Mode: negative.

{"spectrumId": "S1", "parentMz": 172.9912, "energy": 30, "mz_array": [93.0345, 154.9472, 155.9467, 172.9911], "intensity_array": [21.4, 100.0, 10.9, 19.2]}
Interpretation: Ion formula C6H5O4S-; adduct and structure open. Much of the strong signal is not assigned to this ion. The spectrum may be mixed. Elutes at 44 s.

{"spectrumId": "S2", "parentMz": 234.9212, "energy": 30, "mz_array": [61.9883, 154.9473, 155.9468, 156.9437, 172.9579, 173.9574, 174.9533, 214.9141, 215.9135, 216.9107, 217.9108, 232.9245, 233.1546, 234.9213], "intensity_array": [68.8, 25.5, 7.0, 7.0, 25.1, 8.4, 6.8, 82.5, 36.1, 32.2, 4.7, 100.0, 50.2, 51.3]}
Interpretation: Reads as inorganic or metal-containing ion. Confidence 0.80. Elutes at 67 s.

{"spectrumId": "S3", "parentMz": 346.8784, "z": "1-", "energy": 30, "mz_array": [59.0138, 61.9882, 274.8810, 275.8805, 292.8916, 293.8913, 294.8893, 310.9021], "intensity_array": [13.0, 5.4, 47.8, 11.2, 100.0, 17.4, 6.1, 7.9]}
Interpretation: Reads as inorganic or metal-containing ion. Confidence 0.80. Elutes at 49 s.

{"spectrumId": "S4", "parentMz": 367.1583, "z": "1-", "energy": 30, "mz_array": [96.9601, 274.8808, 292.8916, 293.8915, 367.1582], "intensity_array": [83.8, 4.0, 6.2, 4.0, 100.0], "assignment": ["HO4S- hydrogen sulfate", "", "", "", "C19H27O5S- (precursor)"]}
Interpretation: Likely dehydroepiandrosterone sulfate, CC12CCC3C(CC=C4CC(OS(=O)(=O)O)CCC43C)C1CCC2=O (C19H28O5S, [M-H]-). Class: Steroids and steroid derivatives. Confidence 0.70. Elutes at 47 s.
Ranked candidates for C19H28O5S [M-H]-: dehydroepiandrosterone sulfate, CC12CCC3C(CC=C4CC(OS(=O)(=O)O)CCC43C)C1CCC2=O: 0.70; CC1CC2C(CC=C3CC(OS(=O)(=O)O)CCC32C)C2CCC(=O)C12: 0.07; none of these: 0.23

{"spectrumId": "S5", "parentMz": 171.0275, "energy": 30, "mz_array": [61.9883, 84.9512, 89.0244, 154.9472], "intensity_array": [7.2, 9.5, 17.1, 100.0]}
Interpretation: Reads as inorganic or metal-containing ion. Confidence 0.80. The spectrum may be mixed. Elutes at 53 s.

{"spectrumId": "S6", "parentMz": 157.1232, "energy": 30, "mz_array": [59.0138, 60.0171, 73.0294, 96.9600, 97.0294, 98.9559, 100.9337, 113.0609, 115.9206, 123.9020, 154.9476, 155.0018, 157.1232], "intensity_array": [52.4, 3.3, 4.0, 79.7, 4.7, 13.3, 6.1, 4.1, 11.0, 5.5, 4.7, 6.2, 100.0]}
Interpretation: Tentative composition C9H17O2-. Elutes at 47 s.

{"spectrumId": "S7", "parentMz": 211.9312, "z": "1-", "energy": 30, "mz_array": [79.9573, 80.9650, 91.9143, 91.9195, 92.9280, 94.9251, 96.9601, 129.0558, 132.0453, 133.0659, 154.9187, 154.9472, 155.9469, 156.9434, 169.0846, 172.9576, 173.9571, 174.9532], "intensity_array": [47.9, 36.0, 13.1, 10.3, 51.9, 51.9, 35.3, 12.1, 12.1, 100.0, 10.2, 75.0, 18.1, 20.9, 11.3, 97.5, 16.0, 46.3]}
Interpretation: Reads as inorganic or metal-containing ion. Confidence 0.80. Elutes at 48 s.

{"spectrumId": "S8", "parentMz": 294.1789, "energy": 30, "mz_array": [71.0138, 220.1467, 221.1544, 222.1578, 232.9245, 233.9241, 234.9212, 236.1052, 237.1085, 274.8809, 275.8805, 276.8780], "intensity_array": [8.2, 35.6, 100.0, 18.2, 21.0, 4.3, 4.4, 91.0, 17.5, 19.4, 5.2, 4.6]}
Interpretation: [M-H]- of C17H26O4; best candidate, uncertain: CC(C)(C)C1=CC(O)(CCC(=O)O)C=C(C(C)(C)C)C1=O. The selected precursor is its M+1 isotope peak. Confidence 0.64. Elutes at 53 s.

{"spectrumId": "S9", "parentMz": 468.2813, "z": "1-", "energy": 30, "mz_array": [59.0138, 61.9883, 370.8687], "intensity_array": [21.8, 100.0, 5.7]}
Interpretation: Tentative formulas, best first: C21H42NO10-, score 0.78. Fragments with one fitting formula: 59.0138 C2H3O2-. Elutes at 41 s.

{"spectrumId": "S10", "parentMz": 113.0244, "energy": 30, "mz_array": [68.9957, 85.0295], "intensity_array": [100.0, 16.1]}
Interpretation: Likely formula C5H6O3 ([M-H]-, ion C5H5O3-). Much of the strong signal is not assigned to this ion. The spectrum may be mixed. Elutes at 57 s.

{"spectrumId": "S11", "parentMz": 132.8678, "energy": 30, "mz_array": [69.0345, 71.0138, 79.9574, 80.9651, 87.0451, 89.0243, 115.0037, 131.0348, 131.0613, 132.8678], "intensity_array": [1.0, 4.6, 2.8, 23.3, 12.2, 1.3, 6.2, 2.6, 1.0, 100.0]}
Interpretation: Unassigned. Elutes at 46 s.

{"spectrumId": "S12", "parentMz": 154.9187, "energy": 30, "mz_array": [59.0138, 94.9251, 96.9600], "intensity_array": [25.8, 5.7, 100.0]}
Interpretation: Reads as inorganic or metal-containing ion. Confidence 0.80. The spectrum may be mixed. Elutes at 46 s.

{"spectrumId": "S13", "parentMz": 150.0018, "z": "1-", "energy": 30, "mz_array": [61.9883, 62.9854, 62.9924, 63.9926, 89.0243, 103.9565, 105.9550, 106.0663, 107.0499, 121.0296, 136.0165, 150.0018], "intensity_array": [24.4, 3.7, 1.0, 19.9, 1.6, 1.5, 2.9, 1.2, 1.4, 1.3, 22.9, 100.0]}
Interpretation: No confident match or formula. Elutes at 68 s.

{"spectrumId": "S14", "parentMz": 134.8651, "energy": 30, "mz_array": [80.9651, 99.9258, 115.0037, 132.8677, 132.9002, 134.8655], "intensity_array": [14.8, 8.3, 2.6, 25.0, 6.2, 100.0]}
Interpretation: Reads as inorganic or metal-containing ion. Confidence 0.80. The spectrum may be mixed. Elutes at 47 s.

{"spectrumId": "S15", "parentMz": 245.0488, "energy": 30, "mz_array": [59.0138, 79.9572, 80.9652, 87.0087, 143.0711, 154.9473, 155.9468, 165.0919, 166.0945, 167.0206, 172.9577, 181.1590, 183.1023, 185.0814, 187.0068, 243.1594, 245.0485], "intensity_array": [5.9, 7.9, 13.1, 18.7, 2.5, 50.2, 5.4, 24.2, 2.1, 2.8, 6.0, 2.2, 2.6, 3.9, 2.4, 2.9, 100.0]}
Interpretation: Losses from the precursor: SO3 to 165.0919. Fragments with one fitting formula: 87.0087 C3H3O3-, 59.0138 C2H3O2-. Elutes at 47 s.

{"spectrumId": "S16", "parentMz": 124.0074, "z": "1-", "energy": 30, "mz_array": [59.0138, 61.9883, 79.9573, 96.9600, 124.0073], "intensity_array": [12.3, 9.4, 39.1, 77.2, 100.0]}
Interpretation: Ion formula C2H6NO3S-; adduct and structure open. Elutes at 58 s.

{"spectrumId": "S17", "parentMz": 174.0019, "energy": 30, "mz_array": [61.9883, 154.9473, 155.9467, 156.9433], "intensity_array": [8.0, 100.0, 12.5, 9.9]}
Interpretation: Reads as inorganic or metal-containing ion. Confidence 0.80. The spectrum may be mixed. Elutes at 54 s.

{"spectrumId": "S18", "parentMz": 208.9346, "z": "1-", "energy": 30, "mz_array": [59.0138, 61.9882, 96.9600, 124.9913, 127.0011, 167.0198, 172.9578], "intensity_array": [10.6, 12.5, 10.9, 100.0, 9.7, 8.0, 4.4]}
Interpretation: Reads as inorganic or metal-containing ion. A better scan would help confirm this. Confidence 0.78. Elutes at 54 s.

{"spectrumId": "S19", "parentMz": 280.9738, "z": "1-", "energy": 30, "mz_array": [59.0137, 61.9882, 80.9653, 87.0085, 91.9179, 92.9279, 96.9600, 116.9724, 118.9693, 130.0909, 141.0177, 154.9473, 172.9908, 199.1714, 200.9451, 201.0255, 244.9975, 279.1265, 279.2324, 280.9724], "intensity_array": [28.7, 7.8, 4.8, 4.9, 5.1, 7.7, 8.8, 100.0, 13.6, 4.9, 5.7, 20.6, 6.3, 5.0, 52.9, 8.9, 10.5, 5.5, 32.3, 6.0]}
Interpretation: Reads as inorganic or metal-containing ion. A better scan would help confirm this. Confidence 0.78. Elutes at 48 s.

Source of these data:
Source: Homo sapiens
Acquired on: Thermo Q Exactive Orbitrap
Clinical group: healthy control
Treatment: placebo
Material: blood serum
Sample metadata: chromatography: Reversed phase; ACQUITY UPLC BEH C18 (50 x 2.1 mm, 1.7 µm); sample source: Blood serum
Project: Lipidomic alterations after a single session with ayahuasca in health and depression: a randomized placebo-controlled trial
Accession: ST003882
